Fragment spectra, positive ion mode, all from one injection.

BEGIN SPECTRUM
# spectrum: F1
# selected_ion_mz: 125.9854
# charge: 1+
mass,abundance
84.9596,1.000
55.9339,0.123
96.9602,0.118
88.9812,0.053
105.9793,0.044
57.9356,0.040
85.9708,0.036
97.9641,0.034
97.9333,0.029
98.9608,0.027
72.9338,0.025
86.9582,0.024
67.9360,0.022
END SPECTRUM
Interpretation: Reads as inorganic or metal-containing ion. Estimated probability 0.80. Retention time: 1458 s.

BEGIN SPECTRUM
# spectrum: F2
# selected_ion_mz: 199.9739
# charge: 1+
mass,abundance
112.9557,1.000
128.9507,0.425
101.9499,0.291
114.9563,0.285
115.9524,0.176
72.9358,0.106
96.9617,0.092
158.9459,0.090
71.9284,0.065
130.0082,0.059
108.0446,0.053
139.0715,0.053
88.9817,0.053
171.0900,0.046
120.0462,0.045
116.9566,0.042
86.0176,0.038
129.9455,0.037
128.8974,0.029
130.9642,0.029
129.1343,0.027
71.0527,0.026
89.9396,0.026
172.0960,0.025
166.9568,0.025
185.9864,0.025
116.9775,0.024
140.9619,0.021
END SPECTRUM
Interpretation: Reads as inorganic or metal-containing ion. Estimated probability 0.80. Retention time: 1486 s.

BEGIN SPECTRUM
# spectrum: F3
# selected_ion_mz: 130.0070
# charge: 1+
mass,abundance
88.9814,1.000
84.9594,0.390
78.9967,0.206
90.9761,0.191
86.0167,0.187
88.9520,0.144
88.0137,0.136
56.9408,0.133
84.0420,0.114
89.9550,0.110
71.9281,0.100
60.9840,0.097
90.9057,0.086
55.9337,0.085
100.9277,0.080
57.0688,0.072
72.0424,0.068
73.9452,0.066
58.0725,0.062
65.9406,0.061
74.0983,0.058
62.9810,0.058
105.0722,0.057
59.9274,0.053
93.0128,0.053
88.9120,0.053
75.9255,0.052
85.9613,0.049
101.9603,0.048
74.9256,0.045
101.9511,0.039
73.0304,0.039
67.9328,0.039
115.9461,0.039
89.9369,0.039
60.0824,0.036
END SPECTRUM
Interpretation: Neutral losses: CO2 to 86.0167. Formula: undetermined. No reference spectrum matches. Retention time: 1525 s.

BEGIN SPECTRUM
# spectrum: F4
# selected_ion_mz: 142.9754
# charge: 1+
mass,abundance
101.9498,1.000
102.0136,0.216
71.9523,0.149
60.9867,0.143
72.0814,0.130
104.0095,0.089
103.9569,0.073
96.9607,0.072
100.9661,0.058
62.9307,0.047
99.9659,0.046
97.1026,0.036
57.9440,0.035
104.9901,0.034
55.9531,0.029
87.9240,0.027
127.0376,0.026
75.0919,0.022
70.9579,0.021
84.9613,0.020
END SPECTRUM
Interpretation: Reads as inorganic or metal-containing ion. Estimated probability 0.80. Retention time: 1546 s.

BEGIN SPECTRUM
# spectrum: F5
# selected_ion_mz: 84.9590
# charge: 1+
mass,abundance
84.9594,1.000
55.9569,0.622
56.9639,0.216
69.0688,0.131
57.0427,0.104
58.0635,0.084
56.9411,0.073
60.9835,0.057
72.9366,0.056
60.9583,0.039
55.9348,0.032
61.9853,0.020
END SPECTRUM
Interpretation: Reads as inorganic or metal-containing ion. Estimated probability 0.80. Retention time: 1569 s.

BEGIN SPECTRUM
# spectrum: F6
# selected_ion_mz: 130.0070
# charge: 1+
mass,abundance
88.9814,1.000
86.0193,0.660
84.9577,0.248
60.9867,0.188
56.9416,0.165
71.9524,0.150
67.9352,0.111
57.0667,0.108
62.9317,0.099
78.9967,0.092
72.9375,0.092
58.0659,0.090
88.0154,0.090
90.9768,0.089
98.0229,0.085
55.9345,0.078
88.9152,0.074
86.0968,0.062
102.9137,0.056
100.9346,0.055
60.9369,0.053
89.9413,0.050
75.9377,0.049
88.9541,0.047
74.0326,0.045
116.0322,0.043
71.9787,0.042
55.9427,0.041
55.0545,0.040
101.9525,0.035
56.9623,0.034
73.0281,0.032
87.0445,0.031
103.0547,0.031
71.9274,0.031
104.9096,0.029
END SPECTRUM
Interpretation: Formula: undetermined. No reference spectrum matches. Retention time: 1591 s.

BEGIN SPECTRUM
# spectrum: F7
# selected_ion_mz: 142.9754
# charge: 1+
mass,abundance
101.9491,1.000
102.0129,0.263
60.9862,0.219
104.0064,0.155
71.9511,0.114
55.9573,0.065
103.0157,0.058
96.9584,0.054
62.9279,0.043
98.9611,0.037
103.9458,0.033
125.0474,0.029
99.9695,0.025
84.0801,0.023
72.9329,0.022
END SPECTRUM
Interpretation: Reads as inorganic or metal-containing ion. Estimated probability 0.80. Retention time: 1612 s.

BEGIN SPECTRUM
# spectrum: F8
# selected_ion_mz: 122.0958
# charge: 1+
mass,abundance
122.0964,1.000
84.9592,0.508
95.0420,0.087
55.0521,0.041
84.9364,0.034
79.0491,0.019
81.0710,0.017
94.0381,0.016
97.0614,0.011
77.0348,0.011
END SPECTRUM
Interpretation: Best ion formula, uncertain: C8H12N+. Retention time: 1612 s.

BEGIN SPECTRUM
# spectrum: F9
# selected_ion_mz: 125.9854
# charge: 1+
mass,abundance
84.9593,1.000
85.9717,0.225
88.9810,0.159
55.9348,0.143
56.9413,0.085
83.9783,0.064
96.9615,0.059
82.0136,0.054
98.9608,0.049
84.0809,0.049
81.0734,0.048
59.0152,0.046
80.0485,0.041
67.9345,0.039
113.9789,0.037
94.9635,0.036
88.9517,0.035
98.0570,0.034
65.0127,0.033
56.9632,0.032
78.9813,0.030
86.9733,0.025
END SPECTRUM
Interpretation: Reads as inorganic or metal-containing ion. Estimated probability 0.80. Retention time: 1621 s.

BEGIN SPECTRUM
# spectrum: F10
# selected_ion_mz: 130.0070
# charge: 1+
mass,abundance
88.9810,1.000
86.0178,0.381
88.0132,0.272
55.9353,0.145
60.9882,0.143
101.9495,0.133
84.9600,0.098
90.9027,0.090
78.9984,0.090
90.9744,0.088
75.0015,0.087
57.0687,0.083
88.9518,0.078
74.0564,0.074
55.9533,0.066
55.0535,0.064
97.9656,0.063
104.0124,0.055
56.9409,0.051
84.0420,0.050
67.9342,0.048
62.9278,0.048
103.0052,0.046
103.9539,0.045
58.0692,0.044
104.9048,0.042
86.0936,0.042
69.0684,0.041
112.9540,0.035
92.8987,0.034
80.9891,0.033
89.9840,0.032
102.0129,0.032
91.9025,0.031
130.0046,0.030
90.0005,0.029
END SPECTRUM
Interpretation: Formula: undetermined. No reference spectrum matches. Retention time: 1623 s.

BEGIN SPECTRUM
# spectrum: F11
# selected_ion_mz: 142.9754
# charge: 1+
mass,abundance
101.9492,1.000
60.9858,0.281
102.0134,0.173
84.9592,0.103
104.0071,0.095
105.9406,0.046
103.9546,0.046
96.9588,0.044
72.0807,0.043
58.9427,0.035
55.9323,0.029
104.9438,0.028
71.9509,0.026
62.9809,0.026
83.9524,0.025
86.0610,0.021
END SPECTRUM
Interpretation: Reads as inorganic or metal-containing ion. Estimated probability 0.80. Retention time: 1643 s.

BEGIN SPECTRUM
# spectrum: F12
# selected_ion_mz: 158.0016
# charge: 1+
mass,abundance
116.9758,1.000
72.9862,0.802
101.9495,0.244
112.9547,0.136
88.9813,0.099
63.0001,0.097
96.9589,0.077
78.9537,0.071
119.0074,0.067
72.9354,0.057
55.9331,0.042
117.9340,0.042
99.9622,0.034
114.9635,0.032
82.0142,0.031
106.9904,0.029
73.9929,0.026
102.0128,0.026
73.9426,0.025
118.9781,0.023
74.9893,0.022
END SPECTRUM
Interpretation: Reads as inorganic or metal-containing ion. Estimated probability 0.80. Retention time: 1668 s.

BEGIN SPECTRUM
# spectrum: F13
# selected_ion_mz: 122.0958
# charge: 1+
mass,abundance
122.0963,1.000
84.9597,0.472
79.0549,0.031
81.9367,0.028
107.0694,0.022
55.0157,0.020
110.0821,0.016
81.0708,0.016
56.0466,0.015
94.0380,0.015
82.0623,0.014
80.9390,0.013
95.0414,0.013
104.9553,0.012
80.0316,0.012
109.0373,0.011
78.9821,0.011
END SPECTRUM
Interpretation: Best ion formula, uncertain: C8H12N+. Retention time: 1674 s.

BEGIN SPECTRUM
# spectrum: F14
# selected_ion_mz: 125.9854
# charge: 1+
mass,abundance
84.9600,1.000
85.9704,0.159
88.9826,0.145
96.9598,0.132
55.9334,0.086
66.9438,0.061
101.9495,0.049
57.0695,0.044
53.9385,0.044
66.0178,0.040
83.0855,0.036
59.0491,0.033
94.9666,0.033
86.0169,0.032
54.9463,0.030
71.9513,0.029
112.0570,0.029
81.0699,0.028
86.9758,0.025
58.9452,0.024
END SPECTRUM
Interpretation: Reads as inorganic or metal-containing ion. Estimated probability 0.80. Retention time: 1717 s.

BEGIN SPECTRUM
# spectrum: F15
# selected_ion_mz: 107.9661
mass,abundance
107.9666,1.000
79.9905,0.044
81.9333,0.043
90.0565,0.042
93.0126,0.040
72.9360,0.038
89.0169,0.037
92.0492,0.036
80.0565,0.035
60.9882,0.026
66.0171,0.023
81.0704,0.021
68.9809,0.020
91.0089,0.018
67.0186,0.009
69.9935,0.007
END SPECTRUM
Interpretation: Formula: undetermined. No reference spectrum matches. Retention time: 1734 s.

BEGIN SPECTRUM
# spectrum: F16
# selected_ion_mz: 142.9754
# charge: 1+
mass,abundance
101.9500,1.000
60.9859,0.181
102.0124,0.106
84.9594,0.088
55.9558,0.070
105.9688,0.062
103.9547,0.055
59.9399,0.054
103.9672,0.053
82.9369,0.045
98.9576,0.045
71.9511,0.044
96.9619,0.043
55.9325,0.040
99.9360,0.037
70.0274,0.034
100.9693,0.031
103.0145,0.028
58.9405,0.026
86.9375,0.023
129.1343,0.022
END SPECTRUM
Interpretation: Reads as inorganic or metal-containing ion. Estimated probability 0.80. Retention time: 1737 s.

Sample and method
Organism listed for the study: Homo sapiens
Mass spectrometer: 6545 Q-TOF LC/MS
Title: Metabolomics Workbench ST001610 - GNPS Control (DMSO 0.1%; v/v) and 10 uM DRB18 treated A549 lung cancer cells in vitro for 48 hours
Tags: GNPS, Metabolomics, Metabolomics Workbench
